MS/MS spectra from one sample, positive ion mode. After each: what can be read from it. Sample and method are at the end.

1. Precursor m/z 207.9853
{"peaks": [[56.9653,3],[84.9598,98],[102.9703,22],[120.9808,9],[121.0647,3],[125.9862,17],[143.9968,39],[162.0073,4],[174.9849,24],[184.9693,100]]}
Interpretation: Reads as inorganic or metal-containing ion. It comes off at 3.9 min.

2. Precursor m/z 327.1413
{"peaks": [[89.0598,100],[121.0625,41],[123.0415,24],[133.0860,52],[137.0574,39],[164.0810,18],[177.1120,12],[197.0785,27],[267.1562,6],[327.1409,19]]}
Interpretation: Tentative composition C14H24NaO7+. This ion alone may not settle the call. It comes off at 4.1 min.
Fragment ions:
m/z 327.1409 C14H24NaO7+ (precursor)
m/z 197.0785 C8H14NaO4+
m/z 177.1120 C8H17O4+
m/z 137.0574 C6H10NaO2+
m/z 123.0415 C5H8NaO2+
m/z 121.0625 C6H10NaO+
m/z 89.0598 C4H9O2+

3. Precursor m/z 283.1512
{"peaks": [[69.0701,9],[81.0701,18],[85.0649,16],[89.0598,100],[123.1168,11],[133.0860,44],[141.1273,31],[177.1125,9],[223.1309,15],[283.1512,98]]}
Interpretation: Tentative composition C13H24NaO5+. It comes off at 4.1 min.
Fragment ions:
m/z 283.1512 C13H24NaO5+ (precursor)
m/z 223.1309 C11H20NaO3+
m/z 177.1125 C8H17O4+
m/z 141.1273 C9H17O+
m/z 123.1168 C9H15+
m/z 89.0598 C4H9O2+
m/z 85.0649 C5H9O+
m/z 81.0701 C6H9+
m/z 69.0701 C5H9+

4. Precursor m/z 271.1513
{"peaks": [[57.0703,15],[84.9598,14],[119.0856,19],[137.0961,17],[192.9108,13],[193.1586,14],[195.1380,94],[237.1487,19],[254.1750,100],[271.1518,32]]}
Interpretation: Reads as inorganic or metal-containing ion. A better scan would help confirm this. It comes off at 4.1 min.

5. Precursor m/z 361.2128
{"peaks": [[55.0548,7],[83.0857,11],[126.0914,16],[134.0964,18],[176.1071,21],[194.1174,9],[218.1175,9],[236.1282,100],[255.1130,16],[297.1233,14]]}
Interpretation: Tentative composition C20H29N2O4+. This ion alone may not settle the call. It comes off at 4.1 min.
Fragment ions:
m/z 236.1282 C13H18NO3+
m/z 218.1175 C13H16NO2+
m/z 194.1174 C11H16NO2+
m/z 176.1071 C11H14NO+
m/z 134.0964 C9H12N+
m/z 126.0914 C7H12NO+
m/z 83.0857 C6H11+
m/z 55.0548 C4H7+

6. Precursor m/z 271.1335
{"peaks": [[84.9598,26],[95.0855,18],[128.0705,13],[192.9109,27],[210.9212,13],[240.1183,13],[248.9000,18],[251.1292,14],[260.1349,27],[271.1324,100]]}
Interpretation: Tentative composition C17H19O3+. A better scan would help confirm this. Much of the strong signal is not assigned to this ion. It comes off at 4.0 min.

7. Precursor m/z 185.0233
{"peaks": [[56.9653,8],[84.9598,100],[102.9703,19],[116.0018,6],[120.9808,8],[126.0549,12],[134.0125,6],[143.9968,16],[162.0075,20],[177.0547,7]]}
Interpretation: Reads as calcium adduct ion (CaC5H9N2O3+). It comes off at 3.9 min.

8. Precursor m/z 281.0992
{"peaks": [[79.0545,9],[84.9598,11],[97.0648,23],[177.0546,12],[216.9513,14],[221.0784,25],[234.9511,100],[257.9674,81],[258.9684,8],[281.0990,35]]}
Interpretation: Tentative composition C12H18NaO6+. A better scan would help confirm this. Much of the strong signal is not assigned to this ion. It comes off at 3.9 min.

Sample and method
Organism: Homo sapiens
Mass spectrometer: Q Exactive
Study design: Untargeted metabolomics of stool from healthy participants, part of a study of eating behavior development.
Sample metadata: clinical group: healthy; material: stool; extract: ethanol-water (9:1); method: C18 RP-UHPLC, Q Exactive, positive mode
Data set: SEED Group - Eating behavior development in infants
Keywords: Metabolomics
Accession: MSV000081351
